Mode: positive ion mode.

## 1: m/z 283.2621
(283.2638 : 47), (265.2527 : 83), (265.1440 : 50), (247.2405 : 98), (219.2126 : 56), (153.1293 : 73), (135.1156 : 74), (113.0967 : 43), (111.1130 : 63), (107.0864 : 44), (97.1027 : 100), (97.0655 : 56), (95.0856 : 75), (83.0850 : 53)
Ion formula C18H35O2+; adduct and structure open. Some main peaks are unassigned, so the spectrum may be mixed. It comes off at 6.8 min.

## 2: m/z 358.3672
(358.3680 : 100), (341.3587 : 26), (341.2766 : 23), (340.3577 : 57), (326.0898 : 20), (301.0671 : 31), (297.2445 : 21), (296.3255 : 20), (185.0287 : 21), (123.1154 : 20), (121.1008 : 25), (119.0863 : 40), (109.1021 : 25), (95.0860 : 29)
Mass differences fit H2O to 340.3577. Fragments with one fitting formula: 121.1008 C9H13+, 119.0863 C9H11+, 109.1021 C8H13+, 95.0860 C7H11+. It comes off at 6.7 min.

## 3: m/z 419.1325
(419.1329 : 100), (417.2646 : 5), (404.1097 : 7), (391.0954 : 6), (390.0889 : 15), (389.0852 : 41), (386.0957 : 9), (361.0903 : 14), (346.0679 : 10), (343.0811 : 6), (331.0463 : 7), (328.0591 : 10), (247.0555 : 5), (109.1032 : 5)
[M+H]+ of C21H22O9; a weak lead is COc1ccc(-c2oc3c(OC)c(OC)c(OC)c(O)c3c(=O)c2OC)cc1OC or something close to it. It comes off at 6.9 min.
Fragment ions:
328.0591: C17H12O7+•
331.0463: C16H11O8+ loss of C5H12O
343.0811: C18H15O7+ loss of C3H8O2
346.0679: C17H14O8+•
361.0903: C18H17O8+ loss of C3H6O
389.0852: C19H17O9+ loss of C2H6
404.1097: C20H20O9+•
419.1329: C21H23O9+ precursor
Ranked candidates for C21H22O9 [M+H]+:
COc1ccc(-c2oc3c(OC)c(OC)c(OC)c(O)c3c(=O)c2OC)cc1OC 9%
8-Hydroxy-3,5,7,3',4',5'-hexamethoxyflavone, COc1cc(-c2oc3c(O)c(OC)cc(OC)c3c(=O)c2OC)cc(OC)c1OC 6%
Natsudaidain, COc1ccc(-c2oc3c(OC)c(OC)c(OC)c(OC)c3c(=O)c2O)cc1OC 4%
something else 81%

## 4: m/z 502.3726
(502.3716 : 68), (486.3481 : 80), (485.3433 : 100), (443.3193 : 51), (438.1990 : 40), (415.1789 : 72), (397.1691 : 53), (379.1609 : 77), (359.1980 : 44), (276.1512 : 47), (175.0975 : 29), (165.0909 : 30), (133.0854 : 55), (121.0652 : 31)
Mass differences fit NH3 to 485.3433. Fragments with one fitting formula: 121.0652 C8H9O+. It comes off at 6.7 min.

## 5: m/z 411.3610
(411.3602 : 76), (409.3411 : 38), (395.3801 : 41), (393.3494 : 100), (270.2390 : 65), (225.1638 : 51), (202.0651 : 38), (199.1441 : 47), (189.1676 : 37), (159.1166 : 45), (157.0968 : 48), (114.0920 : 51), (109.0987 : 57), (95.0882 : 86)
Tentative composition C29H47O+. The call may need more than this one scan. Some main peaks are unassigned, so the spectrum may be mixed. It comes off at 6.6 min.

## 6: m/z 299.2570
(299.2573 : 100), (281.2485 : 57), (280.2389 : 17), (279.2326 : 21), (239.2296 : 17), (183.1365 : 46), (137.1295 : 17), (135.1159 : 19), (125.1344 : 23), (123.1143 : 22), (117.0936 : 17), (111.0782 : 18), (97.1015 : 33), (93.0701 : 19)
Tentative composition C18H35O3+. It comes off at 6.9 min.

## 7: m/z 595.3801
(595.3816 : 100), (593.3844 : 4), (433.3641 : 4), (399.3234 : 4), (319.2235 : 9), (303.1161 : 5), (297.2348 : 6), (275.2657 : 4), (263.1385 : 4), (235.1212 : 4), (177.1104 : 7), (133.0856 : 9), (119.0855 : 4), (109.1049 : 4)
Tentative composition C31H56NaO9+. This ion alone may not settle the call. It comes off at 6.7 min.

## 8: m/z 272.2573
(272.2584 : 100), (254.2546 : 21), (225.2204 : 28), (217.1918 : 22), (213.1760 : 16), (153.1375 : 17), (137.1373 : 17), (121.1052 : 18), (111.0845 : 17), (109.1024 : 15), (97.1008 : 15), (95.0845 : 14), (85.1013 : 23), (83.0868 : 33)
Tentative composition C16H34NO2+. It comes off at 6.8 min.

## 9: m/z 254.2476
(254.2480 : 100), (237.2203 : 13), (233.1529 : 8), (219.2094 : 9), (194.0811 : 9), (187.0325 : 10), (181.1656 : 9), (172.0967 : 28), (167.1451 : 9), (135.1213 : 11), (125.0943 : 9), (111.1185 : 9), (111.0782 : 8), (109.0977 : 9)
Tentative composition C16H32NO+. It comes off at 6.8 min.

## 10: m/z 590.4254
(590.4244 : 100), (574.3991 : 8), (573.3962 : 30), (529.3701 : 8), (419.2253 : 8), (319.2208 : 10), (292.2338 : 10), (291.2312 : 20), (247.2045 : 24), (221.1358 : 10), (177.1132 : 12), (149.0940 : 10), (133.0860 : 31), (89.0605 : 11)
Tentative composition C31H60NO9+. It comes off at 6.7 min.
Fragment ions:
247.2045: C17H27O+
291.2312: C19H31O2+
419.2253: C20H35O9+ loss of C11H25N
529.3701: C29H53O8+ loss of C2H7NO
573.3962: C31H57O9+ loss of NH3

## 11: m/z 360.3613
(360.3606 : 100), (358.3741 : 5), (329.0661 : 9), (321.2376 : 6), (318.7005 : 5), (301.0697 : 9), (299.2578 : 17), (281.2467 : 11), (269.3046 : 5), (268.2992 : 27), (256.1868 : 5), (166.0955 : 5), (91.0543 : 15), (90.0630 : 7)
[M]+ of C25H46N; a weak lead is Cetalkonium, CCCCCCCCCCCCCCCC[N+](C)(C)Cc1ccccc1 or something close to it. It comes off at 6.8 min.

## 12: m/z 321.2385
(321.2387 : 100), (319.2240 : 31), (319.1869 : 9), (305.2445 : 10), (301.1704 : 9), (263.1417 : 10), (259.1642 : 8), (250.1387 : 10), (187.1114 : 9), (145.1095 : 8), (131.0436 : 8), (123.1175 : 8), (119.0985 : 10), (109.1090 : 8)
Tentative composition C18H34NaO3+. This ion alone may not settle the call. It comes off at 6.8 min.

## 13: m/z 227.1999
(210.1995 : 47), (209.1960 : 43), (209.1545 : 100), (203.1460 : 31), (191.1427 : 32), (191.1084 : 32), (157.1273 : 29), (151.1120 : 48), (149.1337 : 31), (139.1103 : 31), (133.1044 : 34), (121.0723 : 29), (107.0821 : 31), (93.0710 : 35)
No confident match or formula. It comes off at 6.8 min.

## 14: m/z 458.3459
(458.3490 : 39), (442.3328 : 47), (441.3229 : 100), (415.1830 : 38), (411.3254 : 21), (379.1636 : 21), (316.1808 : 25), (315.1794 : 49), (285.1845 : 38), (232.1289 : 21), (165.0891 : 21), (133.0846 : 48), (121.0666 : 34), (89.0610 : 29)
Unassigned. It comes off at 6.7 min.

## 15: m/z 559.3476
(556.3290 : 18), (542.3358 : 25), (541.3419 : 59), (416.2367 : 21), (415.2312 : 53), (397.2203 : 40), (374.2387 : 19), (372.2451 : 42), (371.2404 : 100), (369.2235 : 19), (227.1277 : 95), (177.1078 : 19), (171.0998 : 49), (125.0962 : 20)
Unknown. It comes off at 6.6 min.

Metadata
Sample origin: Homo sapiens
MS platform: maXis
Sample: material: skin of right hand
Dataset: Amazon urbanization skin and environmental samples
Accession: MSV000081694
